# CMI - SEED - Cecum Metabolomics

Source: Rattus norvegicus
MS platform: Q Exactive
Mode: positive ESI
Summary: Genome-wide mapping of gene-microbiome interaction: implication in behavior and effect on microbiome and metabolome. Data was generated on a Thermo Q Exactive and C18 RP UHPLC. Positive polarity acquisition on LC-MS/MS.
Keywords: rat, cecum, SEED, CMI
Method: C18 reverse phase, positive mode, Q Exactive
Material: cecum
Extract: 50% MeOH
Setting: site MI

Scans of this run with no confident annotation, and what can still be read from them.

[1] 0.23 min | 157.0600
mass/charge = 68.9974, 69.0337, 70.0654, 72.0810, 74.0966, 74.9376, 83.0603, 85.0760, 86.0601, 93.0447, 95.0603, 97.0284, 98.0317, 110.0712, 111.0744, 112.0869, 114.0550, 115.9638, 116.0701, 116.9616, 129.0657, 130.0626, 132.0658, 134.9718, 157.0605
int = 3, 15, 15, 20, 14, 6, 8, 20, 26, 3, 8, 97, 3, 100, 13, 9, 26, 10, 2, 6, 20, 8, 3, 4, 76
Composition C6H9N2O3+; not identified further. Possibly formed in the source. Estimated probability 0.94.
Assigned peaks: 69.0337 C4H5O+; 70.0654 C4H8N+; 83.0603 C4H7N2+; 85.0760 C4H9N2+; 86.0601 C4H8NO+; 95.0603 C5H7N2+; 97.0284 C5H5O2+; 114.0550 C5H8NO2+; 129.0657 C5H9N2O2+; 157.0605 C6H9N2O3+ precursor

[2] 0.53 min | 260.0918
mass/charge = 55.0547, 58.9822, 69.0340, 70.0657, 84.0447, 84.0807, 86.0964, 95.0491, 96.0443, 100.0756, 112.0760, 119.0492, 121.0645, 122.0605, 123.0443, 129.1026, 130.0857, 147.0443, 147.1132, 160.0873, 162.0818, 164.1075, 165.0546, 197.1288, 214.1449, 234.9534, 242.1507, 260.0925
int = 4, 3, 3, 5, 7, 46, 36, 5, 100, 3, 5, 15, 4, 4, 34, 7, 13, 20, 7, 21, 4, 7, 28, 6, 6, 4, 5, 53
Tentative composition C14H14NO4+. Estimated probability 0.56.
Candidates for C14H14NO4 [M]+, with the chance of each: O=C(O)C(Cc1ccc(O)cc1)[n+]1cccc(O)c1 (in silico) (12%); something else (88%)
Assigned peaks: 70.0657 C4H8N+; 84.0447 C4H6NO+; 95.0491 C6H7O+; 96.0443 C5H6NO+; 112.0760 C6H10NO+; 119.0492 C8H7O+; 122.0605 C7H8NO+; 123.0443 C7H7O2+; 147.0443 C9H7O2+; 160.0873 C11H12O+•; 165.0546 C9H9O3+; 260.0925 C14H14NO4+ precursor

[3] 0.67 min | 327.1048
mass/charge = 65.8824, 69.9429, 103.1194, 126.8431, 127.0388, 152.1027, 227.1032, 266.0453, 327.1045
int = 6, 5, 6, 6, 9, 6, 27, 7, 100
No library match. No confident formula. Fragments with one fitting formula: 127.0388 C6H7O3+.
